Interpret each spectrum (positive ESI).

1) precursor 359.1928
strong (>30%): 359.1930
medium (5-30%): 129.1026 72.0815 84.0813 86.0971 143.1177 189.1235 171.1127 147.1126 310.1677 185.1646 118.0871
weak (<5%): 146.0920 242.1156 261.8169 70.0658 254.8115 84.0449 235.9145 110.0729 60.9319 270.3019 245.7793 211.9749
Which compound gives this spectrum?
Best ion formula, uncertain: C15H27N4O6+. A better scan would help confirm this. (p = 0.65). Observed at 76 s.
Peak formulas, by exact mass: 70.0658 C4H8N+; 72.0815 C4H10N+; 84.0449 C4H6NO+; 84.0813 C5H10N+; 86.0971 C5H12N+; 118.0871 C5H12NO2+; 129.1026 C6H13N2O+; 143.1177 C7H15N2O+; 146.0920 C5H12N3O2+; 147.1126 C6H15N2O2+; 171.1127 C8H15N2O2+; 185.1646 C10H21N2O+; 189.1235 C8H17N2O3+; 359.1930 C15H27N4O6+ (precursor)

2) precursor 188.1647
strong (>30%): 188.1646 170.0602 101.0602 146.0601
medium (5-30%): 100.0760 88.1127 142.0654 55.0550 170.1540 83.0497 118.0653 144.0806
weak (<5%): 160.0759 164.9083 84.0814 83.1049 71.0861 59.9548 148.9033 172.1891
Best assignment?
Likely formula C10H21NO2 ([M+H]+, ion C10H22NO2+). Observed at 76 s.

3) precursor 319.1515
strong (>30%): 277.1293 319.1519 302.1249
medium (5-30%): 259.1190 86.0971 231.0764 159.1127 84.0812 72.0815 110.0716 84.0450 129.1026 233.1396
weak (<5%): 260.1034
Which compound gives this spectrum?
Best ion formula, uncertain: C14H19N6O3+. (p = 0.77). Observed at 114 s.
Peak formulas, by exact mass: 72.0815 C4H10N+; 84.0450 C4H6NO+; 84.0812 C5H10N+; 86.0971 C5H12N+; 110.0716 C5H8N3+; 129.1026 C6H13N2O+; 159.1127 C7H15N2O2+; 231.0764 C12H11N2O3+; 233.1396 C12H17N4O+; 259.1190 C13H15N4O2+; 260.1034 C13H14N3O3+; 277.1293 C13H17N4O3+; 302.1249 C14H16N5O3+; 319.1519 C14H19N6O3+ (precursor)

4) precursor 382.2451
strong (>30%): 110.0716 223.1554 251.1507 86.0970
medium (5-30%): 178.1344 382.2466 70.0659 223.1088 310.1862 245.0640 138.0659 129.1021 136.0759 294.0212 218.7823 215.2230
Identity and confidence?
Tentatively CCC(C)C(NC(=O)C(NC(=O)C(N)Cc1cnc[nH]1)C(C)CC)C(=O)O or a related isomer (C18H31N5O4, [M+H]+). (p = 0.52). Observed at 108 s.
Peak formulas, by exact mass: 70.0659 C4H8N+; 86.0970 C5H12N+; 110.0716 C5H8N3+; 129.1021 C6H13N2O+; 136.0759 C8H10NO+; 138.0659 C6H8N3O+; 178.1344 C10H16N3+; 215.2230 C11H27N4+; 223.1088 C11H15N2O3+; 223.1554 C11H19N4O+; 251.1507 C12H19N4O2+; 382.2466 C18H32N5O4+ (precursor)
Ranked candidates for C18H31N5O4 [M+H]+: CC(C)CC(NC(=O)C(CC(C)C)NC(=O)C(N)Cc1cnc[nH]1)C(=O)O, p=16%; CCC(C)C(NC(=O)C(CC(C)C)NC(=O)C(N)Cc1cnc[nH]1)C(=O)O, p=8%; CCC(C)C(NC(=O)C(NC(=O)C(N)Cc1cnc[nH]1)C(C)CC)C(=O)O, p=8%; CCC(C)C(NC(=O)C(N)Cc1cnc[nH]1)C(=O)NC(CC(C)C)C(=O)O, p=6%; something else, p=62%

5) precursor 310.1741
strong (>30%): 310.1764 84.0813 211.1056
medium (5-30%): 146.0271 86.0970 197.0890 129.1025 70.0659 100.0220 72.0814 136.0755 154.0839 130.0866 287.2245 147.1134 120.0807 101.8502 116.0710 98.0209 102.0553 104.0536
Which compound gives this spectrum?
Low-mass fragments fit 130.0866 C6H12NO2+, 129.1025 C6H13N2O+, 120.0807 C8H10N+, 116.0710 C5H10NO2+, 102.0553 C4H8NO2+, 86.0970 C5H12N+, 84.0813 C5H10N+, 72.0814 C4H10N+, 70.0659 C4H8N+. Observed at 118 s.

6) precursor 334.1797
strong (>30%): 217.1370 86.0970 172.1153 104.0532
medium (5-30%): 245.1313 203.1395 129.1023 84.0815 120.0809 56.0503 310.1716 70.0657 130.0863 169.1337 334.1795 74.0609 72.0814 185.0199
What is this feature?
Tentatively Met-Leu-Ala, CSCCC(N)C(=O)NC(CC(C)C)C(=O)NC(C)C(=O)O or a related isomer (C14H27N3O4S, [M+H]+). (p = 0.51). Observed at 78 s.
Peak formulas, by exact mass: 56.0503 C3H6N+; 70.0657 C4H8N+; 72.0814 C4H10N+; 74.0609 C3H8NO+; 84.0815 C5H10N+; 86.0970 C5H12N+; 104.0532 C4H10NS+; 120.0809 C8H10N+; 129.1023 C6H13N2O+; 130.0863 C6H12NO2+; 169.1337 C9H17N2O+; 172.1153 C9H18NS+; 203.1395 C9H19N2O3+; 217.1370 C10H21N2OS+; 245.1313 C11H21N2O2S+; 334.1795 C14H28N3O4S+ (precursor)
Ranked candidates for C14H27N3O4S [M+H]+: Met-Leu-Ala, CSCCC(N)C(=O)NC(CC(C)C)C(=O)NC(C)C(=O)O, p=14%; Met-Ile-Ala, CCC(C)C(NC(=O)C(N)CCSC)C(=O)NC(C)C(=O)O, p=9%; something else, p=77%

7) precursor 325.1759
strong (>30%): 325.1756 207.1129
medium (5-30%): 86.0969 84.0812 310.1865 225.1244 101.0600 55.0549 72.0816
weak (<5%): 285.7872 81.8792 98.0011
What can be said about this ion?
Best ion formula, uncertain: C16H25N2O5+. The call may need more than this one scan. (p = 0.75). Observed at 95 s.
Peak formulas, by exact mass: 55.0549 C4H7+; 72.0816 C4H10N+; 84.0812 C5H10N+; 86.0969 C5H12N+; 101.0600 C5H9O2+; 207.1129 C11H15N2O2+; 225.1244 C11H17N2O3+; 325.1756 C16H25N2O5+ (precursor)

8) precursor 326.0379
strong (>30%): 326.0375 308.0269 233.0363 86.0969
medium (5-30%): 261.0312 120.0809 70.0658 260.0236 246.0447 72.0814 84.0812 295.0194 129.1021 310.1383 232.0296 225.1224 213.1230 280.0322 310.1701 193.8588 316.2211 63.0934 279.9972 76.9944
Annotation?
Likely Urothion, CSc1c(C(O)CO)sc2nc3nc(N)[nH]c(=O)c3nc12 (C11H11N5O3S2, [M+H]+). Likely class: Pteridines and derivatives. (p = 0.74). Observed at 72 s.
Peak formulas, by exact mass: 70.0658 C4H8N+; 120.0809 C8H10N+; 232.0296 C9H6N5OS+; 233.0363 C9H7N5OS+•; 246.0447 C10H8N5OS+; 260.0236 C10H6N5O2S+; 261.0312 C10H7N5O2S+•; 279.9972 C9H6N5O2S2+; 280.0322 C10H10N5OS2+; 295.0194 C10H9N5O2S2+•; 308.0269 C11H10N5O2S2+; 326.0375 C11H12N5O3S2+ (precursor)
Ranked candidates for C11H11N5O3S2 [M+H]+: Urothion, CSc1c(C(O)CO)sc2nc3nc(N)[nH]c(=O)c3nc12, p=74%; something else, p=26%

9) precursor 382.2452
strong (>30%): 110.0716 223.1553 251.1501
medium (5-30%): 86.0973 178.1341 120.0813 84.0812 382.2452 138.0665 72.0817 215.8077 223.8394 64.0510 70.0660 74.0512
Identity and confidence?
Tentatively CCC(C)C(NC(=O)C(NC(=O)C(N)Cc1cnc[nH]1)C(C)CC)C(=O)O or a related isomer (C18H31N5O4, [M+H]+). (p = 0.52). Observed at 85 s.
Peak formulas, by exact mass: 70.0660 C4H8N+; 72.0817 C4H10N+; 84.0812 C5H10N+; 86.0973 C5H12N+; 110.0716 C5H8N3+; 120.0813 C8H10N+; 138.0665 C6H8N3O+; 178.1341 C10H16N3+; 223.1553 C11H19N4O+; 251.1501 C12H19N4O2+; 382.2452 C18H32N5O4+ (precursor)
Ranked candidates for C18H31N5O4 [M+H]+: CC(C)CC(NC(=O)C(CC(C)C)NC(=O)C(N)Cc1cnc[nH]1)C(=O)O, p=16%; CCC(C)C(NC(=O)C(CC(C)C)NC(=O)C(N)Cc1cnc[nH]1)C(=O)O, p=8%; CCC(C)C(NC(=O)C(NC(=O)C(N)Cc1cnc[nH]1)C(C)CC)C(=O)O, p=8%; CCC(C)C(NC(=O)C(N)Cc1cnc[nH]1)C(=O)NC(CC(C)C)C(=O)O, p=6%; something else, p=62%

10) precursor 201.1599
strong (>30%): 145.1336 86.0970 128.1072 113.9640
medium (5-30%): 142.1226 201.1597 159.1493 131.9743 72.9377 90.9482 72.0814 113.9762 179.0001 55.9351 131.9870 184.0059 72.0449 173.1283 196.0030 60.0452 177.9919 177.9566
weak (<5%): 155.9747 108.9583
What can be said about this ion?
Tentatively CCC(=O)NCCCCCNC(C)=O or a related isomer (C10H20N2O2, [M+H]+). This structure is predicted, not taken from a compound database. (p = 0.61). Observed at 71 s.
Peak formulas, by exact mass: 60.0452 C2H6NO+; 72.0449 C3H6NO+; 72.0814 C4H10N+; 86.0970 C5H12N+; 128.1072 C7H14NO+; 142.1226 C8H16NO+; 145.1336 C7H17N2O+; 159.1493 C8H19N2O+; 173.1283 C8H17N2O2+; 201.1597 C10H21N2O2+ (precursor)
Ranked candidates for C10H20N2O2 [M+H]+: CCC(=O)NCCCCCNC(C)=O (in silico), p=61%; something else, p=39%

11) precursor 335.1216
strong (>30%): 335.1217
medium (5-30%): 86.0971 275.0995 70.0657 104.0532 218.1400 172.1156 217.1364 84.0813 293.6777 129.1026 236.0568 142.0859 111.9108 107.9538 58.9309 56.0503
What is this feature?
Low-mass fragments fit 129.1026 C6H13N2O+, 86.0971 C5H12N+, 84.0813 C5H10N+, 70.0657 C4H8N+, 56.0503 C3H6N+. Observed at 82 s.

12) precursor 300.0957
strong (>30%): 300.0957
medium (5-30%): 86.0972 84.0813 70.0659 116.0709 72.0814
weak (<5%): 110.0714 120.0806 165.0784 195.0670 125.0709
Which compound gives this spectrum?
Low-mass fragments fit 120.0806 C8H10N+, 116.0709 C5H10NO2+, 110.0714 C5H8N3+, 86.0972 C5H12N+, 84.0813 C5H10N+, 72.0814 C4H10N+, 70.0659 C4H8N+. Observed at 79 s.

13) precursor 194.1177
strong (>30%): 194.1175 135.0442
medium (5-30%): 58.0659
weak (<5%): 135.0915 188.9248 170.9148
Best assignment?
Tentatively (4-carboxyphenyl)methyl-trimethylazanium, C[N+](C)(C)Cc1ccc(C(=O)O)cc1 (C11H16NO2, [M]+). (p = 0.57). Observed at 90 s.
Peak formulas, by exact mass: 58.0659 C3H8N+; 135.0442 C8H7O2+; 194.1175 C11H16NO2+ (precursor)
Ranked candidates for C11H16NO2 [M]+: (4-carboxyphenyl)methyl-trimethylazanium, C[N+](C)(C)Cc1ccc(C(=O)O)cc1, p=57%; (3-carboxyphenyl)methyl-trimethylazanium, C[N+](C)(C)Cc1cccc(C(=O)O)c1, p=6%; something else, p=37%

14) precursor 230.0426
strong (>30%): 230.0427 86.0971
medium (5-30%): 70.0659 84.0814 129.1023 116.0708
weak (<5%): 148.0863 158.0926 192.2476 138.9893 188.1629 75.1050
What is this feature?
Ion formula C10H9NNaO4+; adduct and structure open. This ion alone may not settle the call. Observed at 85 s.

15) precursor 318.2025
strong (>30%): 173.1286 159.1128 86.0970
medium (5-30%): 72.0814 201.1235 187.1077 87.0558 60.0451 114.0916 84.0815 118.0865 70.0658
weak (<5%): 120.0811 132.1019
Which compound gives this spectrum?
Tentatively Ser-Val-Leu, CC(C)CC(NC(=O)C(NC(=O)C(N)CO)C(C)C)C(=O)O or a related isomer (C14H27N3O5, [M+H]+). (p = 0.52). Observed at 118 s.
Peak formulas, by exact mass: 60.0451 C2H6NO+; 70.0658 C4H8N+; 72.0814 C4H10N+; 84.0815 C5H10N+; 86.0970 C5H12N+; 87.0558 C3H7N2O+; 114.0916 C6H12NO+; 118.0865 C5H12NO2+; 120.0811 C8H10N+; 132.1019 C6H14NO2+; 159.1128 C7H15N2O2+; 173.1286 C8H17N2O2+; 187.1077 C8H15N2O3+; 201.1235 C9H17N2O3+
Ranked candidates for C14H27N3O5 [M+H]+: Ser-Val-Ile, CCC(C)C(NC(=O)C(NC(=O)C(N)CO)C(C)C)C(=O)O, p=20%; Ser-Val-Leu, CC(C)CC(NC(=O)C(NC(=O)C(N)CO)C(C)C)C(=O)O, p=15%; Ser-Leu-Val, CC(C)CC(NC(=O)C(N)CO)C(=O)NC(C(=O)O)C(C)C, p=7%; something else, p=58%

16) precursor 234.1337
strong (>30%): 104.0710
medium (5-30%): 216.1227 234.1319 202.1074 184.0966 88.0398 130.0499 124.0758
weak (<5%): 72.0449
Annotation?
Tentatively Methyl pantothenate, COC(=O)CCNC(=O)C(O)C(C)(C)CO (C10H19NO5, [M+H]+). Likely class: Carboxylic acids and derivatives. (p = 0.64). Observed at 88 s.
Peak formulas, by exact mass: 72.0449 C3H6NO+; 88.0398 C3H6NO2+; 104.0710 C4H10NO2+; 124.0758 C7H10NO+; 130.0499 C5H8NO3+; 184.0966 C9H14NO3+; 202.1074 C9H16NO4+; 216.1227 C10H18NO4+; 234.1319 C10H20NO5+ (precursor)
Ranked candidates for C10H19NO5 [M+H]+: Methyl pantothenate, COC(=O)CCNC(=O)C(O)C(C)(C)CO, p=64%; something else, p=36%

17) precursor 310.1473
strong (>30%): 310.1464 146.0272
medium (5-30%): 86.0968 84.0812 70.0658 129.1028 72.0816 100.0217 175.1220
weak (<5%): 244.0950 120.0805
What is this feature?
Likely formula C16H23NO3S ([M+H]+, ion C16H24NO3S+). A better scan would help confirm this. (p = 0.76). Observed at 113 s.
Peak formulas, by exact mass: 70.0658 C4H8N+; 72.0816 C4H10N+; 84.0812 C5H10N+; 86.0968 C5H12N+; 100.0217 C4H6NS+; 120.0805 C8H10N+; 146.0272 C5H8NO2S+; 310.1464 C16H24NO3S+ (precursor)

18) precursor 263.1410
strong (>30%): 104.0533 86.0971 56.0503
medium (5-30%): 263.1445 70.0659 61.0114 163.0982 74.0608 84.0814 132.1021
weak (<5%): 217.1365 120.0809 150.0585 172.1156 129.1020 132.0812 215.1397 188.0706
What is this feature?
Likely formula C11H22N2O3S ([M+H]+, ion C11H23N2O3S+). A better scan would help confirm this. (p = 0.77). Observed at 75 s.
Peak formulas, by exact mass: 56.0503 C3H6N+; 61.0114 C2H5S+; 70.0659 C4H8N+; 74.0608 C3H8NO+; 84.0814 C5H10N+; 86.0971 C5H12N+; 104.0533 C4H10NS+; 120.0809 C8H10N+; 129.1020 C6H13N2O+; 132.0812 C9H10N+; 132.1021 C6H14NO2+; 150.0585 C5H12NO2S+; 172.1156 C9H18NS+; 215.1397 C10H19N2O3+; 217.1365 C10H21N2OS+; 263.1445 C11H23N2O3S+ (precursor)
Ranked candidates for C11H22N2O3S [M+H]+: methionylisoleucine, CCC(C)C(NC(=O)C(N)CCSC)C(=O)O, p=30%; Met-Leu, CSCCC(N)C(=O)NC(CC(C)C)C(=O)O, p=13%; something else, p=57%

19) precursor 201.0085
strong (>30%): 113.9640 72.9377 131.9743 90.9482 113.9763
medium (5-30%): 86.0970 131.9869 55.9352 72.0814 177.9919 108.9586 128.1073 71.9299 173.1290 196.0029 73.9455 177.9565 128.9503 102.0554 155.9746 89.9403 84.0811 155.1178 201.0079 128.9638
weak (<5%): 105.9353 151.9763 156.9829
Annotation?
Reads as inorganic or metal-containing ion. (p = 0.80). Observed at 66 s.

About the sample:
Organism: Homo sapiens
Mass spectrometer: Q Exactive
Extract: methanol-water (1:1)
Treatment: anti-inflammatory diet
Material: feces
Method: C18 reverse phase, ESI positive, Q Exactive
Time: visit T3
Clinical group: rheumatoid arthritis
Study: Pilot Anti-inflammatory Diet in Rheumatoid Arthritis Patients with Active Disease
Tags: rheumatoid arthritis, diet
Accession: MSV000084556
